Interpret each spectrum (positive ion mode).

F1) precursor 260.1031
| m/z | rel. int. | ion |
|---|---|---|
| 70.0655 | 22 | C4H8N+ |
| 84.0809 | 22 | C5H10N+ |
| 86.0966 | 35 |  |
| 102.0550 | 22 | C4H8NO2+ |
| 120.0445 | 43 | C7H6NO+ |
| 141.0661 | 93 | C6H9N2O2+ |
| 165.0549 | 17 | C9H9O3+ (C4H5N3 lost) |
| 179.0706 | 17 | C10H11O3+ (C3H3N3 lost) |
| 183.0655 | 52 |  |
| 215.1390 | 22 |  |
| 225.0762 | 29 |  |
| 232.1081 | 31 | C12H14N3O2+ (CO lost) |
| 243.0868 | 18 |  |
| 260.1035 | 100 | precursor |
Annotation: Composition C13H14N3O3+; not identified further. This scan alone may not settle the call. It comes off at 101 s.

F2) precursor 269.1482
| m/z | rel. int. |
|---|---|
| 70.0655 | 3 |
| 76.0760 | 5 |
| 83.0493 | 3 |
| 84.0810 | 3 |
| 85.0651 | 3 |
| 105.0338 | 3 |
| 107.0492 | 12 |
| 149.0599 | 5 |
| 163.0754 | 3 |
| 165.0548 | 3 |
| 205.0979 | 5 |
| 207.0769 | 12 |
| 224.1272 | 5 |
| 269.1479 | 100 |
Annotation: Mass differences fit CH3NO to 224.1272. Fragments with one fitting formula: 107.0492 C7H7O+, 85.0651 C5H9O+, 84.0810 C5H10N+, 83.0493 C5H7O+, 76.0760 C3H10NO+, 70.0655 C4H8N+. Possible markers: 84.0810 (lysine or pipecolate immonium), 70.0655 (proline immonium). It comes off at 99 s.

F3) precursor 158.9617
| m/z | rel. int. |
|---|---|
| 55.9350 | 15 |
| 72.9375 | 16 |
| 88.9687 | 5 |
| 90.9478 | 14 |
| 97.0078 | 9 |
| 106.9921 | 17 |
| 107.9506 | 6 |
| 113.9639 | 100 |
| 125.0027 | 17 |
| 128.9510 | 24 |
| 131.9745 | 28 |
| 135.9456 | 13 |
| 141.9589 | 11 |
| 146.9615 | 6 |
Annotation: Likely inorganic or metal-containing ion. It comes off at 88 s.

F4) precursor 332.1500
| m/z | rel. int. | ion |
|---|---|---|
| 86.0967 | 4 |  |
| 102.0551 | 2 |  |
| 105.0337 | 8 | C7H5O+ |
| 128.0708 | 5 |  |
| 132.1021 | 3 |  |
| 149.0600 | 100 | C9H9O2+ |
| 150.0632 | 10 |  |
| 173.0923 | 13 |  |
| 201.0874 | 5 |  |
Annotation: [M+NH4]+ of C18H18O5; probably Diethylene glycol dibenzoate, O=C(OCCOCCOC(=O)c1ccccc1)c1ccccc1 or a near isomer. It comes off at 94 s.
Possible structures for C18H18O5 [M+NH4]+ (probability): 48% Diethylene glycol dibenzoate, O=C(OCCOCCOC(=O)c1ccccc1)c1ccccc1; 52% other

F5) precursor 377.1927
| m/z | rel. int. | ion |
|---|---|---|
| 70.0655 | 10 | C4H8N+ |
| 74.0604 | 94 | C3H8NO+ |
| 84.0446 | 7 | C4H6NO+ |
| 86.0966 | 17 | C5H12N+ |
| 99.0442 | 11 | C5H7O2+ |
| 116.0708 | 8 | C5H10NO2+ |
| 117.0549 | 30 | C5H9O3+ |
| 130.0502 | 14 | C5H8NO3+ |
| 188.0915 | 11 | C8H14NO4+ |
| 200.0919 | 13 | C9H14NO4+ |
| 218.1027 | 100 | C9H16NO5+ |
| 219.1064 | 7 |  |
| 331.1866 | 23 | C15H27N2O6+ (CH2O2 lost) |
| 377.1924 | 13 | precursor |
Annotation: Likely formula C16H28N2O8 ([M+H]+, ion C16H29N2O8+). It comes off at 99 s.

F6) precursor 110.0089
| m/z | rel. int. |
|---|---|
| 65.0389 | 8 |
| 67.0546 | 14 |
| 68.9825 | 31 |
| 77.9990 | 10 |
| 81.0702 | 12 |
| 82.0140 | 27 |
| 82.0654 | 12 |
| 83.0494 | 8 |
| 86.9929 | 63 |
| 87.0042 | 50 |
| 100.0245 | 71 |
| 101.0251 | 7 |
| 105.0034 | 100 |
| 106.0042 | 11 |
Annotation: Likely magnesium adduct ion: MgC3H4NO2+. It comes off at 94 s.

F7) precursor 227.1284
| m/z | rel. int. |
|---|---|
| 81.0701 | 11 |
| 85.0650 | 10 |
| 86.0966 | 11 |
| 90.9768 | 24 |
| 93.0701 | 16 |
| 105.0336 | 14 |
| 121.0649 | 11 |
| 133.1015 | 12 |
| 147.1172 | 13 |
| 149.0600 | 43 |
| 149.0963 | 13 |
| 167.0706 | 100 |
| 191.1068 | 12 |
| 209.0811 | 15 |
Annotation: Mass differences fit 2 H2O to 191.1068, C6H10O4 to 81.0701. Fragments with one fitting formula: 167.0706 C9H11O3+, 149.0963 C10H13O+, 147.1172 C11H15+, 133.1015 C10H13+, 121.0649 C8H9O+, 93.0701 C7H9+, 86.0966 C5H12N+, 85.0650 C5H9O+, 81.0701 C6H9+. It comes off at 100 s.

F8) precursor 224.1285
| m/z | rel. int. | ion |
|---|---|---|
| 58.0656 | 19 | C3H8N+ |
| 76.0760 | 25 | C3H10NO+ |
| 79.0545 | 15 | C6H7+ |
| 93.0701 | 33 | C7H9+ |
| 107.0493 | 14 | C7H7O+ |
| 121.0650 | 23 | C8H9O+ |
| 123.0441 | 11 | C7H7O2+ |
| 151.0756 | 9 | C9H11O2+ (C3H7NO lost) |
| 161.0600 | 33 | C10H9O2+ (C2H9NO lost) |
| 165.0549 | 38 | C9H9O3+ (C3H9N lost) |
| 179.0705 | 56 | C10H11O3+ (C2H7N lost) |
| 207.0655 | 14 |  |
| 207.0767 | 52 |  |
| 224.1285 | 100 | precursor |
Annotation: Composition C12H18NO3+; not identified further. This scan alone may not settle the call. It comes off at 101 s.

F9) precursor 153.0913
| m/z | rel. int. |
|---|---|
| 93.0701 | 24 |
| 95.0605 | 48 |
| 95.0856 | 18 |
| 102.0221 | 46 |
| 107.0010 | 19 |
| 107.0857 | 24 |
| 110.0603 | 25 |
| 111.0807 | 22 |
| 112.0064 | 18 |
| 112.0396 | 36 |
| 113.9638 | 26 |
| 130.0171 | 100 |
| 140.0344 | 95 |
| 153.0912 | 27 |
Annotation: Likely formula C9H12O2 ([M+H]+, ion C9H13O2+). Much of the strong signal is not assigned to this ion. It comes off at 100 s.

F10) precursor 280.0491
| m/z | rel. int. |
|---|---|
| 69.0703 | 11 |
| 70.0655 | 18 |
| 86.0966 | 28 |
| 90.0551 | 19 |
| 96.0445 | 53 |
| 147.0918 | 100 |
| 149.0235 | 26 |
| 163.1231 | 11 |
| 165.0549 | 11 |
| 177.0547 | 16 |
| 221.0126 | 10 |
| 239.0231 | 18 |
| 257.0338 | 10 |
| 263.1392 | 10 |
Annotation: Fragments with one fitting formula: 147.0918 C9H11N2+, 96.0445 C5H6NO+, 90.0551 C3H8NO2+, 86.0966 C5H12N+, 70.0655 C4H8N+, 69.0703 C5H9+. Possible markers: 86.0966 (leucine or isoleucine immonium), 70.0655 (proline immonium). It comes off at 87 s.

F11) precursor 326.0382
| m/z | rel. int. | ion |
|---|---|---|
| 70.0656 | 29 | C4H8N+ |
| 116.0708 | 8 |  |
| 183.1493 | 11 |  |
| 211.1447 | 11 |  |
| 213.1236 | 31 |  |
| 232.0291 | 15 | C9H6N5OS+ (C2H6O2S lost) |
| 233.0371 | 52 | C9H7N5OS+• |
| 246.0448 | 18 | C10H8N5OS+ (CH4O2S lost) |
| 260.0242 | 28 | C10H6N5O2S+ (CH6OS lost) |
| 261.0320 | 43 | C10H7N5O2S+• |
| 279.0247 | 12 | C10H9N5OS2+• |
| 308.0273 | 77 | C11H10N5O2S2+ (H2O lost) |
| 309.0298 | 8 |  |
| 326.0381 | 100 | precursor |
Annotation: Likely Urothion, CSc1c(C(O)CO)sc2nc3nc(N)[nH]c(=O)c3nc12 (C11H11N5O3S2, [M+H]+). It comes off at 87 s.
Possible structures for C11H11N5O3S2 [M+H]+ (probability): 75% Urothion, CSc1c(C(O)CO)sc2nc3nc(N)[nH]c(=O)c3nc12; 25% other

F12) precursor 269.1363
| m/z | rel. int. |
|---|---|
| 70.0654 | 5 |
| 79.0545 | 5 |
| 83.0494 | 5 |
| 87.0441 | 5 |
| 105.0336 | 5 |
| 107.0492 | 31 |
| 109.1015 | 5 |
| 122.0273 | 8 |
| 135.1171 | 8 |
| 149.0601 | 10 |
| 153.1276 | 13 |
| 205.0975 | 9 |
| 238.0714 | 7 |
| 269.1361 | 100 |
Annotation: Fragments with one fitting formula: 153.1276 C10H17O+, 109.1015 C8H13+, 87.0441 C4H7O2+, 83.0494 C5H7O+, 79.0545 C6H7+, 70.0654 C4H8N+. It comes off at 103 s.

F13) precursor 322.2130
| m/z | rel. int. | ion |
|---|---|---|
| 144.0810 | 100 | C10H10N+ |
| 145.0842 | 6 |  |
| 151.1232 | 12 | C9H15N2+ |
| 173.1076 | 23 | C11H13N2+ |
| 174.0763 | 10 |  |
| 185.1075 | 7 |  |
| 260.1033 | 10 |  |
| 276.1234 | 5 |  |
| 278.1141 | 15 |  |
| 278.2228 | 12 | C16H28N3O+ (CO2 lost) |
| 280.2024 | 7 | C15H26N3O2+ (C2H2O lost) |
| 288.1229 | 5 |  |
| 305.1496 | 6 |  |
| 322.2129 | 98 | precursor |
Annotation: Best ion formula, uncertain: C17H28N3O3+. This scan alone may not settle the call. It comes off at 98 s.
Possible structures for C17H27N3O3 [M+H]+ (probability): 12% CC(=O)NC(CCCCNCCCCc1cccnc1)C(=O)O (in silico); 88% other

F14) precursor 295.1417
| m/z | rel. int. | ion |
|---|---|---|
| 86.0966 | 5 | C5H12N+ |
| 107.0492 | 2 |  |
| 120.0810 | 8 | C8H10N+ |
| 141.0660 | 5 | C6H9N2O2+ |
| 162.0552 | 4 |  |
| 166.0863 | 4 | C9H12NO2+ |
| 206.1178 | 11 | C12H16NO2+ (CH3N3O2 lost) |
| 232.1086 | 3 |  |
| 237.1234 | 3 |  |
| 260.1033 | 62 | C13H14N3O3+ (H2O + NH3 lost) |
| 261.1078 | 7 |  |
| 278.1139 | 100 | C13H16N3O4+ (NH3 lost) |
| 278.1750 | 4 |  |
| 279.1174 | 14 |  |
Annotation: Likely formula C13H15N3O4 ([M+NH4]+, ion C13H19N4O4+). It comes off at 101 s.

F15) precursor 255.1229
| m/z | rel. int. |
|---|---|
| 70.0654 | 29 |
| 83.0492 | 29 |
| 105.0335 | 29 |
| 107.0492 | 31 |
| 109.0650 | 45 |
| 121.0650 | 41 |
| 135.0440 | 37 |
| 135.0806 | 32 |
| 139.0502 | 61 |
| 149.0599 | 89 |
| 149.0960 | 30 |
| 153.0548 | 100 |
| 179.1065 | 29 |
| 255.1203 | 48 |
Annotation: Mass differences fit C6H10O4 to 109.0650. Fragments with one fitting formula: 153.0548 C8H9O3+, 149.0960 C10H13O+, 135.0806 C9H11O+, 121.0650 C8H9O+, 109.0650 C7H9O+, 107.0492 C7H7O+, 83.0492 C5H7O+, 70.0654 C4H8N+. Possible markers: 70.0654 (proline immonium). It comes off at 105 s.

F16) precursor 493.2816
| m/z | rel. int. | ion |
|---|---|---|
| 84.0810 | 39 | C5H10N+ |
| 98.0966 | 43 | C6H12N+ |
| 100.0760 | 26 | C5H10NO+ |
| 112.1122 | 92 | C7H14N+ |
| 129.1388 | 66 | C7H17N2+ |
| 155.1182 | 56 | C8H15N2O+ |
| 198.1602 | 33 | C10H20N3O+ |
| 212.1761 | 37 | C11H22N3O+ |
| 229.2030 | 15 | C11H25N4O+ |
| 240.1710 | 23 | C12H22N3O2+ |
| 251.0705 | 30 | C16H11O3+ |
| 265.0864 | 27 | C17H13O3+ |
| 464.2553 | 13 | C27H34N3O4+ (CH3N lost) |
| 493.2820 | 100 | precursor |
Annotation: Tentatively O=C1C2c3cc(ccc3OC2c2ccc(O)cc2)C2CC(O)=NCCCN1CCCCNCCCN2 or a related isomer (C28H36N4O4, [M+H]+). It comes off at 100 s.
Possible structures for C28H36N4O4 [M+H]+ (probability): 42% O=C1C2c3cc(ccc3OC2c2ccc(O)cc2)C2CC(O)=NCCCN1CCCCNCCCN2; 13% O=C1CC2NCCCNCCCCN(CCCN1)C(=O)C1c3c(cccc32)OC1c1ccc(O)cc1; 6% O=C1CC2NCCCNCCCCN(CCCN1)C(=O)C=Cc1ccc(O)c(c1)Oc1ccc2cc1; 39% other

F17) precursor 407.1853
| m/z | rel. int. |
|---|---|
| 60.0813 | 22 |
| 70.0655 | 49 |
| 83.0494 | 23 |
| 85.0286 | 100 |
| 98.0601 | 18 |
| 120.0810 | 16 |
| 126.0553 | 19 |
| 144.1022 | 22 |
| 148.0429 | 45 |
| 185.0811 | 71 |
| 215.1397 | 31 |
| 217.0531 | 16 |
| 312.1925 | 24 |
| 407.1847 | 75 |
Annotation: Tentative formulas, best first: C17H31N2O7S+ 0.59. If C17H31N2O7S+: main product ions: 217.0531 C9H13O4S+, 215.1397 C10H19N2O3+, 185.0811 C9H13O4+, 148.0429 C5H10NO2S+, 144.1022 C7H14NO2+, 126.0553 C6H8NO2+, 120.0810 C8H10N+, 98.0601 C5H8NO+, 85.0286 C4H5O2+, 83.0494 C5H7O+, 70.0655 C4H8N+, 60.0813 C3H10N+. It comes off at 89 s.

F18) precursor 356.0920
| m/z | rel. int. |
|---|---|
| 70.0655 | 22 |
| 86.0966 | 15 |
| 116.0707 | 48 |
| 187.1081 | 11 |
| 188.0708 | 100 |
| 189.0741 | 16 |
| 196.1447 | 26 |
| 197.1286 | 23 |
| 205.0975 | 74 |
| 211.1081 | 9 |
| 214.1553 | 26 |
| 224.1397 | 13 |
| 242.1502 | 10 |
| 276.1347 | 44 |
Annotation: Mass differences fit SO3 to 276.1347. Fragments with one fitting formula: 116.0707 C5H10NO2+, 86.0966 C5H12N+, 70.0655 C4H8N+. Possible markers: 70.0655 (proline immonium). Tentative formulas, best first: C14H18N3O6S+ 0.22. It comes off at 99 s.

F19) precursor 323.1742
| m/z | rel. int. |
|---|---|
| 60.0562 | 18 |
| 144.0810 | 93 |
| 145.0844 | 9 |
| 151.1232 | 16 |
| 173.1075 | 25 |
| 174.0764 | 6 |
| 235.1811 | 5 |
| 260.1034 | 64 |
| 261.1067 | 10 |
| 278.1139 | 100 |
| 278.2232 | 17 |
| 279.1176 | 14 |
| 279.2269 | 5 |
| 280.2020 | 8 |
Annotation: Fragments with one fitting formula: 174.0764 C7H12NO4+, 173.1075 C11H13N2+, 151.1232 C9H15N2+, 144.0810 C10H10N+. It comes off at 104 s.

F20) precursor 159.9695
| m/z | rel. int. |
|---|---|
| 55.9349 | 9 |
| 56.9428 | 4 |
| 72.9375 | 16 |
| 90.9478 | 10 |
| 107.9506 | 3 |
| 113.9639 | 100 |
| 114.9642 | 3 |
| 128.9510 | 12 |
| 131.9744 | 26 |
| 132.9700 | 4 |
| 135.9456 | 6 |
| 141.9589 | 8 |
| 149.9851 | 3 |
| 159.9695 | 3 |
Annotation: Likely inorganic or metal-containing ion. It comes off at 102 s.

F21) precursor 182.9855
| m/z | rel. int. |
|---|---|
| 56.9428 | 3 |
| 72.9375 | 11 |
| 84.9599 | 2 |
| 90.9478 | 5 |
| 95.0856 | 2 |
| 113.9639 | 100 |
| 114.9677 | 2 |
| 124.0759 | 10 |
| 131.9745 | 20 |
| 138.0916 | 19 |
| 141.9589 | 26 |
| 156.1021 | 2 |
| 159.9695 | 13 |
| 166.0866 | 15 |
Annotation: Likely inorganic or metal-containing ion. It comes off at 103 s.

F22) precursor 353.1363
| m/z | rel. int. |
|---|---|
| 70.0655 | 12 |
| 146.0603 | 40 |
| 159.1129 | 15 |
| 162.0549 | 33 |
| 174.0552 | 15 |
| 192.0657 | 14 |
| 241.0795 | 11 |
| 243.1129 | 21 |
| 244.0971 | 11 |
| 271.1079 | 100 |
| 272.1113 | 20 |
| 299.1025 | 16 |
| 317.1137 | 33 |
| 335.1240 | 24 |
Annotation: Fragments with one fitting formula: 159.1129 C7H15N2O2+, 70.0655 C4H8N+. It comes off at 95 s.

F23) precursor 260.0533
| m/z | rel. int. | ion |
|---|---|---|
| 70.0655 | 45 | C4H8N+ |
| 84.0810 | 8 |  |
| 85.0286 | 8 | C4H5O2+ |
| 86.0966 | 7 |  |
| 98.0603 | 8 | C5H8NO+ |
| 107.0492 | 15 | C7H7O+ |
| 120.0446 | 6 | C7H6NO+ |
| 136.0759 | 56 | C8H10NO+ |
| 141.0660 | 12 |  |
| 155.0816 | 8 |  |
| 158.0600 | 5 | C10H8NO+ |
| 232.1083 | 6 |  |
| 242.0841 | 14 |  |
| 260.0533 | 100 | precursor |
Annotation: Likely formula C11H11NO5 ([M+Na]+, ion C11H11NNaO5+). This ion alone may not settle the call. It comes off at 98 s.

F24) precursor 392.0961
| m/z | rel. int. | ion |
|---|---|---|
| 57.0704 | 10 | C4H9+ |
| 70.0656 | 5 | C4H8N+ |
| 71.0859 | 12 | C5H11+ |
| 72.0812 | 6 | C4H10N+ |
| 86.0967 | 5 | C5H12N+ |
| 149.0236 | 100 | C8H5O3+ |
| 150.0271 | 13 |  |
| 167.0339 | 5 | C8H7O4+ |
| 221.1290 | 4 |  |
| 230.0424 | 4 |  |
| 257.1862 | 10 |  |
| 309.1810 | 10 |  |
| 357.2033 | 5 |  |
| 392.0955 | 30 | precursor |
Annotation: Likely formula C16H19NO9 ([M+Na]+, ion C16H19NNaO9+). This ion alone may not settle the call. It comes off at 89 s.

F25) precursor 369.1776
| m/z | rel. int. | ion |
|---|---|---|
| 70.0655 | 23 | C4H8N+ |
| 85.0286 | 8 | C4H5O2+ |
| 116.0708 | 100 | C5H10NO2+ |
| 117.0741 | 6 |  |
| 127.0868 | 16 | C6H11N2O+ |
| 130.0500 | 5 | C5H8NO3+ |
| 147.0767 | 6 | C5H11N2O3+ |
| 162.0552 | 63 | C9H8NO2+ |
| 173.0923 | 34 | C7H13N2O3+ |
| 190.0501 | 17 | C10H8NO3+ |
| 197.0923 | 45 | C9H13N2O3+ |
| 198.0958 | 5 |  |
| 208.0607 | 23 | C10H10NO4+ |
| 254.1141 | 9 | C11H16N3O4+ |
Annotation: Best ion formula, uncertain: C16H25N4O6+. It comes off at 92 s.

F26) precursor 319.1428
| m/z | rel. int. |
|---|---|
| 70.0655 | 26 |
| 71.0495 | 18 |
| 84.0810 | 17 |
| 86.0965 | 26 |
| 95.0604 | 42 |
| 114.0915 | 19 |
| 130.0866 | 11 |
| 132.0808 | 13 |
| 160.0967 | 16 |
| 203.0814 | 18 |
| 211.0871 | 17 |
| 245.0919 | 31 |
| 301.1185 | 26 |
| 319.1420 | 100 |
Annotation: Fragments with one fitting formula: 160.0967 C7H14NO3+, 132.0808 C9H10N+, 130.0866 C6H12NO2+, 114.0915 C6H12NO+, 95.0604 C5H7N2+, 86.0965 C5H12N+, 84.0810 C5H10N+, 71.0495 C4H7O+, 70.0655 C4H8N+. Possible markers: 86.0965 (leucine or isoleucine immonium), 84.0810 (lysine or pipecolate immonium), 70.0655 (proline immonium). It comes off at 97 s.

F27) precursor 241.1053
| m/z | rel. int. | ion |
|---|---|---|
| 69.0338 | 12 | C4H5O+ |
| 83.0494 | 7 | C5H7O+ |
| 93.0700 | 36 | C7H9+ |
| 97.1013 | 7 | C7H13+ |
| 98.0602 | 20 |  |
| 101.0599 | 17 | C5H9O2+ |
| 121.0650 | 79 | C8H9O+ |
| 126.0551 | 11 |  |
| 159.1172 | 10 |  |
| 163.0756 | 7 | C10H11O2+ (H7NaO3 lost) |
| 197.1285 | 14 |  |
| 205.1224 | 8 |  |
| 225.0800 | 12 |  |
| 241.1051 | 100 | precursor |
Annotation: Best ion formula, uncertain: C10H18NaO5+. This ion alone may not settle the call. It comes off at 94 s.

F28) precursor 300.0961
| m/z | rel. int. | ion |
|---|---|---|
| 70.0656 | 12 | C4H8N+ |
| 72.0812 | 2 | C4H10N+ |
| 84.0809 | 3 | C5H10N+ |
| 86.0966 | 19 | C5H12N+ |
| 89.0599 | 2 | C4H9O2+ |
| 98.0602 | 2 | C5H8NO+ |
| 116.0708 | 18 | C5H10NO2+ |
| 121.0649 | 3 | C8H9O+ |
| 133.0863 | 3 |  |
| 157.1337 | 5 |  |
| 158.1180 | 4 |  |
| 199.1806 | 6 |  |
| 227.1754 | 3 |  |
| 300.0959 | 100 | precursor |
Annotation: Likely formula C13H15N3O4 ([M+Na]+, ion C13H15N3NaO4+). This ion alone may not settle the call. It comes off at 101 s.

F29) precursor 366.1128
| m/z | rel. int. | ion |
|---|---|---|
| 70.0655 | 4 | C4H8N+ |
| 84.0445 | 10 | C4H6NO+ |
| 86.0967 | 7 | C5H12N+ |
| 88.0395 | 23 | C3H6NO2+ |
| 130.0502 | 46 | C5H8NO3+ |
| 136.0762 | 8 | C8H10NO+ |
| 157.0763 | 42 | C10H9N2+ |
| 174.0375 | 17 | C10H8NS+ |
| 202.0322 | 10 | C11H8NOS+ |
| 203.0817 | 100 | C11H11N2O2+ |
| 204.0850 | 5 |  |
| 220.0431 | 35 | C11H10NO2S+ |
| 252.0594 | 7 | C14H10N3S+ |
| 349.0850 | 4 | C16H17N2O5S+ (NH3 lost) |
Annotation: Best ion formula, uncertain: C16H20N3O5S+. It comes off at 93 s.
Possible structures for C16H19N3O5S [M+H]+ (probability): 17% CC(=O)NC(CSC(c1c[nH]c2ccccc12)C(N)C(=O)O)C(=O)O (in silico); 83% other

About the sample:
Source: Mus musculus
Acquired on: Q Exactive
Sample: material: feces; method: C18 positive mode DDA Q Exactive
Dataset: Maternal Infant Mouse Antibiotics
Accession: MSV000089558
